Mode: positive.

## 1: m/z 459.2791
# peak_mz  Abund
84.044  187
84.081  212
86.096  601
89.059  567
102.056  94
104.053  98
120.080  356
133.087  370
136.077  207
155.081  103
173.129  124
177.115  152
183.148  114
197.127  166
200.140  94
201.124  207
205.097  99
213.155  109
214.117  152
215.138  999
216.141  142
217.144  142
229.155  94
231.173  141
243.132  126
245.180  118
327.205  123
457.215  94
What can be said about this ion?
Small ions: 155.081 C7H11N2O2+, 120.080 C8H10N+, 89.059 C4H9O2+, 86.096 C5H12N+, 84.081 C5H10N+, 84.044 C4H6NO+. Possible markers: 120.080 (phenylalanine immonium), 89.059 (polyethylene glycol unit), 86.096 (leucine or isoleucine immonium). No confident formula. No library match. RT = 2.5 min

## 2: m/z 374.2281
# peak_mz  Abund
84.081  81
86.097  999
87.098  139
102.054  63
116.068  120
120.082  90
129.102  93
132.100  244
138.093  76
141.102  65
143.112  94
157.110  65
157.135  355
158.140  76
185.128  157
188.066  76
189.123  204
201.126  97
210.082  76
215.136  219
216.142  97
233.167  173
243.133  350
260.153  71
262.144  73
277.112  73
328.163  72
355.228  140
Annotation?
Best ion formula, uncertain: C17H32N3O6+. RT = 2.5 min.
Fragment ions: 84.081: C5H10N+ | 86.097: C5H12N+ | 102.054: C4H8NO2+ | 129.102: C6H13N2O+ | 141.102: C7H13N2O+ | 185.128: C9H17N2O2+ | 188.066: C6H10N3O4+ | 189.123: C8H17N2O3+ | 201.126: C14H17O+ | 243.133: C11H19N2O4+
Candidates for C17H31N3O6 [M+H]+, with the chance of each: Leu-Glu-Ile, CCC(C)C(NC(=O)C(CCC(=O)O)NC(=O)C(N)CC(C)C)C(=O)O, p=0.14 | Leu-Glu-Leu, CC(C)CC(N)C(=O)NC(CCC(=O)O)C(=O)NC(CC(C)C)C(=O)O, p=0.12 | Glu-Ile-Leu, CCC(C)C(NC(=O)C(N)CCC(=O)O)C(=O)NC(CC(C)C)C(=O)O, p=0.10 | Ile-Glu-Ile, CCC(C)C(N)C(=O)NC(CCC(=O)O)C(=O)NC(C(=O)O)C(C)CC, p=0.08 | something else, p=0.56

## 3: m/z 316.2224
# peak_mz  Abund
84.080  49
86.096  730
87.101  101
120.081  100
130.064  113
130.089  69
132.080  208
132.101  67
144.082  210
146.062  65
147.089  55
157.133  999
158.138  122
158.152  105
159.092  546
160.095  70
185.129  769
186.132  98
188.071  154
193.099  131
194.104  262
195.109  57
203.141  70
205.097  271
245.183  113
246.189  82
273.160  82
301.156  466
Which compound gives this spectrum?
Likely formula C15H29N3O4 ([M+H]+, ion C15H30N3O4+). A better scan would help confirm this. RT = 2.5 min.
Fragment ions: 84.080: C5H10N+ | 86.096: C5H12N+ | 120.081: C8H10N+ | 130.064: C9H8N+ | 132.080: C9H10N+ | 132.101: C6H14NO2+ | 157.133: C8H17N2O+ | 158.152: C9H20NO+ | 159.092: C10H11N2+ | 185.129: C9H17N2O2+
Candidates for C15H29N3O4 [M+H]+, with the chance of each: Ile-Ala-Ile, CCC(C)C(N)C(=O)NC(C)C(=O)NC(C(=O)O)C(C)CC, p=0.08 | Ala-Ile-Ile, CCC(C)C(NC(=O)C(NC(=O)C(C)N)C(C)CC)C(=O)O, p=0.05 | Ala-Leu-Leu, CC(C)CC(NC(=O)C(CC(C)C)NC(=O)C(C)N)C(=O)O, p=0.05 | Ala-Leu-Ile, CCC(C)C(NC(=O)C(CC(C)C)NC(=O)C(C)N)C(=O)O, p=0.04 | Leu-Ala-Leu, CC(C)CC(N)C(=O)NC(C)C(=O)NC(CC(C)C)C(=O)O, p=0.04 | something else, p=0.74

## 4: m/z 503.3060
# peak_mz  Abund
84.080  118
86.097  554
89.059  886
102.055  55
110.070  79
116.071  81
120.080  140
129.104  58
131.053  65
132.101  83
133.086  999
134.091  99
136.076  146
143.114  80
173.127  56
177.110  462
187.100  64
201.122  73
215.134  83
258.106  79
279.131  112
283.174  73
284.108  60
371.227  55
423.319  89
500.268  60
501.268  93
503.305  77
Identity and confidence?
Small ions: 133.086 C6H13O3+, 120.080 C8H10N+, 102.055 C4H8NO2+, 89.059 C4H9O2+, 84.080 C5H10N+. Possible markers: 133.086 (polyethylene glycol unit), 89.059 (polyethylene glycol unit). No confident formula. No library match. RT = 2.5 min

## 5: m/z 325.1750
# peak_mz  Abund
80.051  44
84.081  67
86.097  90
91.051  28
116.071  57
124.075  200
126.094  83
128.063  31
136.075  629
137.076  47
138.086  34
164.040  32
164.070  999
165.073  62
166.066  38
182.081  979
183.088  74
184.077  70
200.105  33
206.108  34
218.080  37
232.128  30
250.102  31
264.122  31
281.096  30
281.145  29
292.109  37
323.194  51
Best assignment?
Likely formula C16H24N2O5 ([M+H]+, ion C16H25N2O5+). A better scan would help confirm this. RT = 2.5 min.
Fragment ions: 84.081: C5H10N+ | 86.097: C5H12N+ | 116.071: C5H10NO2+ | 124.075: C7H10NO+ | 136.075: C8H10NO+ | 164.070: C9H10NO2+ | 182.081: C9H12NO3+

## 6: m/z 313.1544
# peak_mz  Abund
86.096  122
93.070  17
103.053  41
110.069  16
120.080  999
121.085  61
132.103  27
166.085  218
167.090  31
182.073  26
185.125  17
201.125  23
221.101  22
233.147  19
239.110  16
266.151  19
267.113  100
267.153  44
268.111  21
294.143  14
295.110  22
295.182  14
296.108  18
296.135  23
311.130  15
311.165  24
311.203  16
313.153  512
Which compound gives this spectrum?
Tentatively Phe-Phe, NC(Cc1ccccc1)C(=O)NC(Cc1ccccc1)C(=O)O or a related isomer (C18H20N2O3, [M+H]+). Class: Carboxylic acids and derivatives. A better scan would help confirm this. RT = 2.5 min.
Fragment ions: 86.096: C5H12N+ | 120.080: C8H10N+ | 166.085: C9H12NO2+ | 267.113: C16H15N2O2+ (C2H6O lost) | 313.153: C18H21N2O3+ precursor
Candidates for C18H20N2O3 [M+H]+, with the chance of each: Phe-Phe, NC(Cc1ccccc1)C(=O)NC(Cc1ccccc1)C(=O)O, p=0.52 | Cc1ccc(NC(=O)NC(Cc2ccccc2)C(=O)O)cc1C, p=0.03 | something else, p=0.45

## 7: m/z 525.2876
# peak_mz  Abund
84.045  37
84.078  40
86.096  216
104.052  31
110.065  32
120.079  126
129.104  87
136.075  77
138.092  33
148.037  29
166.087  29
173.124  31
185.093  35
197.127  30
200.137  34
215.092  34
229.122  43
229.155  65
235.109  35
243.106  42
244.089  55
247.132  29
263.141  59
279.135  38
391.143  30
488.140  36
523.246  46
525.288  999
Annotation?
Small ions: 136.075 C8H10NO+, 86.096 C5H12N+. Possible markers: 136.075 (tyrosine immonium), 86.096 (leucine or isoleucine immonium). No confident formula. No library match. RT = 2.5 min

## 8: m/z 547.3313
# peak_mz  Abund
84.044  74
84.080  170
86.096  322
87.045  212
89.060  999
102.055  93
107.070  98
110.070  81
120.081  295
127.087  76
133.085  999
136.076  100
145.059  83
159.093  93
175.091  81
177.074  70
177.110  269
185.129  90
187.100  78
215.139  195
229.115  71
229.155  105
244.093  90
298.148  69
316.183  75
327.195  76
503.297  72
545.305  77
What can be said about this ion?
Small ions: 120.081 C8H10N+, 107.070 C4H11O3+, 89.060 C4H9O2+, 86.096 C5H12N+, 84.080 C5H10N+, 84.044 C4H6NO+. Possible markers: 120.081 (phenylalanine immonium), 89.060 (polyethylene glycol unit), 86.096 (leucine or isoleucine immonium). No confident formula. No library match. RT = 2.6 min

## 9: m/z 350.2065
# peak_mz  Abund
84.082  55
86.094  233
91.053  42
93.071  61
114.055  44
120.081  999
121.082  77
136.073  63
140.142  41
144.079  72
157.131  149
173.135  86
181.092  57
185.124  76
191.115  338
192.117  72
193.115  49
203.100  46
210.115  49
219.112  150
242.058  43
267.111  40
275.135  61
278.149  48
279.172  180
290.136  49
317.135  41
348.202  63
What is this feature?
Likely formula C18H27N3O4 ([M+H]+, ion C18H28N3O4+). RT = 2.6 min.
Fragment ions: 91.053: C7H7+ | 114.055: C5H8NO2+ | 120.081: C8H10N+ | 219.112: C12H15N2O2+ | 278.149: C14H20N3O3+ (C4H8O lost) | 279.172: C18H21N3+•
Candidates for C18H27N3O4 [M+H]+, with the chance of each: Ala-Phe-Leu, CC(C)CC(NC(=O)C(Cc1ccccc1)NC(=O)C(C)N)C(=O)O, p=0.15 | Phe-Ala-Ile, CCC(C)C(NC(=O)C(C)NC(=O)C(N)Cc1ccccc1)C(=O)O, p=0.10 | Ala-Phe-Ile, CCC(C)C(NC(=O)C(Cc1ccccc1)NC(=O)C(C)N)C(=O)O, p=0.06 | Ala-Leu-Phe, CC(C)CC(NC(=O)C(C)N)C(=O)NC(Cc1ccccc1)C(=O)O, p=0.05 | Phe-Ile-Ala, CCC(C)C(NC(=O)C(N)Cc1ccccc1)C(=O)NC(C)C(=O)O, p=0.05 | something else, p=0.59

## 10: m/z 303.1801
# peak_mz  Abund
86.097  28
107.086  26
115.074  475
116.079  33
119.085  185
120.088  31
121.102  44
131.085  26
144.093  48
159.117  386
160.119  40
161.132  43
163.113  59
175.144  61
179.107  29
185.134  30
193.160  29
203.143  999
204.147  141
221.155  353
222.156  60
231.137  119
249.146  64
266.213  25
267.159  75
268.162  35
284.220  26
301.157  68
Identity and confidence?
Best ion formula, uncertain: C15H27O6+. A better scan would help confirm this. RT = 2.6 min

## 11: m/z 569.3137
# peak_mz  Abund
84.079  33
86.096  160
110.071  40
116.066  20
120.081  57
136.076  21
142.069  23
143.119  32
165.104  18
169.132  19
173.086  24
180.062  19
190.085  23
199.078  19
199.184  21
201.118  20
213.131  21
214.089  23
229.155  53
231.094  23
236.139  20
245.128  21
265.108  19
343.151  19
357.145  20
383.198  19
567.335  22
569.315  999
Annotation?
Small ions: 120.081 C8H10N+, 110.071 C5H8N3+, 86.096 C5H12N+. Possible markers: 120.081 (phenylalanine immonium), 110.071 (histidine immonium), 86.096 (leucine or isoleucine immonium). No confident formula. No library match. RT = 2.6 min

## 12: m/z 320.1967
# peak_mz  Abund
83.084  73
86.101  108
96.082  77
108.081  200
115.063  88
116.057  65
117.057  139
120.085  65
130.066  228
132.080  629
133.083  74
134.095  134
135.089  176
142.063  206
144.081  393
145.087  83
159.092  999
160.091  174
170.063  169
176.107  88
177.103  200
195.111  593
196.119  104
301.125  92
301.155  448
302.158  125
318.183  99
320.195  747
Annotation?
Best ion formula, uncertain: C17H26N3O3+. A better scan would help confirm this. RT = 2.6 min.
Fragment ions: 108.081: C7H10N+ | 117.057: C8H7N+• | 132.080: C9H10N+ | 159.092: C10H11N2+ | 176.107: C11H14NO+ | 195.111: C10H15N2O2+ | 196.119: C10H16N2O2+• | 320.195: C17H26N3O3+ precursor

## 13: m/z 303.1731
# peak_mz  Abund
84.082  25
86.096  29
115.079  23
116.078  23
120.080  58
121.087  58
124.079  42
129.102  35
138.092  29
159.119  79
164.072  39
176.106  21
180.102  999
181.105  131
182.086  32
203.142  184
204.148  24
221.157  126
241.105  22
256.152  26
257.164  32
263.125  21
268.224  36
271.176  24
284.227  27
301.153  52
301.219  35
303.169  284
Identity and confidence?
Best ion formula, uncertain: C22H23O+. Possibly formed in the source. Much of the strong signal is not assigned to this ion. RT = 2.6 min

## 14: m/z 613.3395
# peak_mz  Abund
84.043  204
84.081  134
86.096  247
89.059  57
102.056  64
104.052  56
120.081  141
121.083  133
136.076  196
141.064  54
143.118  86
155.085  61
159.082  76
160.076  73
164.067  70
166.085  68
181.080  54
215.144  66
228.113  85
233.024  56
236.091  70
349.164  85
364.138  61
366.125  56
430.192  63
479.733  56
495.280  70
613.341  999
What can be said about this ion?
Small ions: 155.085 C12H11+, 120.081 C8H10N+, 89.059 C4H9O2+, 86.096 C5H12N+, 84.081 C5H10N+, 84.043 C4H6NO+. Possible markers: 120.081 (phenylalanine immonium), 89.059 (polyethylene glycol unit), 86.096 (leucine or isoleucine immonium). No confident formula. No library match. RT = 2.6 min

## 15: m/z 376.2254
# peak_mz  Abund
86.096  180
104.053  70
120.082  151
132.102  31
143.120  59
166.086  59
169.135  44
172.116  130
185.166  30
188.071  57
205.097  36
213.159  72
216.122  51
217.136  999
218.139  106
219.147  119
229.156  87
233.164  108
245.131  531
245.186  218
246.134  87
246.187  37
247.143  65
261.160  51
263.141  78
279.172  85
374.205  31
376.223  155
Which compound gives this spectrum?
Small ions: 86.096 C5H12N+. Possible markers: 86.096 (leucine or isoleucine immonium). Candidate ion formulas, none certain: C17H34N3O4S+, score 0.22. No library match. RT = 2.6 min

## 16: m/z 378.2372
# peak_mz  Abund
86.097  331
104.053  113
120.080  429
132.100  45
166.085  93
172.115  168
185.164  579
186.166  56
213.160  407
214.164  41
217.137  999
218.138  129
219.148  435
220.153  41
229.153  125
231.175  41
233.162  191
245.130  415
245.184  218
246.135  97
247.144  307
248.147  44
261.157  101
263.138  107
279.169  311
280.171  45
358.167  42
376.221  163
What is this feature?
The ion is C20H32N3O4+. RT = 2.6 min

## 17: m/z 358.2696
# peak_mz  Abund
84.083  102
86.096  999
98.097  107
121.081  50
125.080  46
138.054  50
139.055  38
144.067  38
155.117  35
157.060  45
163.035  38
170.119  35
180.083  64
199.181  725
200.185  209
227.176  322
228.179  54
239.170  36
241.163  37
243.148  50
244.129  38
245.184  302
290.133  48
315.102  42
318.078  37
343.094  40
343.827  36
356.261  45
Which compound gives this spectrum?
Likely formula C18H35N3O4 ([M+H]+, ion C18H36N3O4+). A better scan would help confirm this. RT = 2.6 min.
Fragment ions: 86.096: C5H12N+ | 138.054: C7H8NO2+ | 157.060: C6H9N2O3+ | 199.181: C11H23N2O+
Candidates for C18H35N3O4 [M+H]+, with the chance of each: Leu-leu-leu, CC(C)CC(N)C(=O)NC(CC(C)C)C(=O)NC(CC(C)C)C(=O)O, p=0.16 | Ile-Ile-Ile, CCC(C)C(N)C(=O)NC(C(=O)NC(C(=O)O)C(C)CC)C(C)CC, p=0.07 | Leu-Ile-Ile, CCC(C)C(NC(=O)C(NC(=O)C(N)CC(C)C)C(C)CC)C(=O)O, p=0.04 | Leu-Leu-Ile, CCC(C)C(NC(=O)C(CC(C)C)NC(=O)C(N)CC(C)C)C(=O)O, p=0.03 | Leu-Ile-Leu, CCC(C)C(NC(=O)C(N)CC(C)C)C(=O)NC(CC(C)C)C(=O)O, p=0.03 | something else, p=0.67

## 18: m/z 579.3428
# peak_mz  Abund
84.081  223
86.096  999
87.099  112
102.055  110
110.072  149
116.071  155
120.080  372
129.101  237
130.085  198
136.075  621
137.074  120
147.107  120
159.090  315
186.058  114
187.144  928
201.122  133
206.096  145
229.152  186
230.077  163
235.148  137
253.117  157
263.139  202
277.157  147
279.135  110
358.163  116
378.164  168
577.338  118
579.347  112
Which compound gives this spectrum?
Small ions: 136.075 C8H10NO+, 102.055 C4H8NO2+, 86.096 C5H12N+, 84.081 C5H10N+. Possible markers: 136.075 (tyrosine immonium), 86.096 (leucine or isoleucine immonium), 84.081 (lysine or pipecolate immonium). No confident formula. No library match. RT = 2.7 min

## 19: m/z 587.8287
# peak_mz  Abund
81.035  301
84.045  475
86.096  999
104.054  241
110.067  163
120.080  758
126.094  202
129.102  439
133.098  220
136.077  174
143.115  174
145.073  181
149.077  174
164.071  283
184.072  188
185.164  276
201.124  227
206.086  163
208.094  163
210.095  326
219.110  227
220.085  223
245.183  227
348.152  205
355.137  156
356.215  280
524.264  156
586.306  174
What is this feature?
Small ions: 129.102 C6H13N2O+, 120.080 C8H10N+, 86.096 C5H12N+, 84.045 C4H6NO+. Possible markers: 120.080 (phenylalanine immonium), 84.045 (glutamate or glutamine fragment). No confident formula. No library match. RT = 2.7 min

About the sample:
Organism: Homo sapiens
Acquired on: maXis
Clinical group: healthy
Method: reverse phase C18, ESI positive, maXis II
Material: feces
Extract: methanol-water (1:1)
Project: twin study
